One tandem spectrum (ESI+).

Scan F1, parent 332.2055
strong [50-100%]: [91.0541 [C7H7+] / 163.1475 [C12H19+] / 188.0553 [C7H10NO5+] / 240.2677]
medium [15-50%]: [58.0653 [C3H8N+] / 81.0697 [C6H9+] / 152.0338 [C7H6NO3+] / 170.0445 [C7H8NO4+] / 304.1899]
weak [0-15%]: [57.0701 [C4H9+] / 84.0442 [C4H6NO+] / 95.0853 [C7H11+] / 102.0548 [C4H8NO2+] / 107.0853 [C8H11+] / 113.0596 [C6H9O2+] / 121.1010 [C9H13+] / 147.1163 [C11H15+] / 287.0559 / 291.0629 / 292.0597 / 310.0722 / 314.1739]
Call: Ion formula probably C16H30NO6+. A better scan would help confirm this. (p = 0.66). Observed at 7.2 min.

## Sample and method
Mass spectrometer: Q Exactive
This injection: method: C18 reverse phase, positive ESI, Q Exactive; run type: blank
Dataset: Chemical and Genetic Fungal Diversity
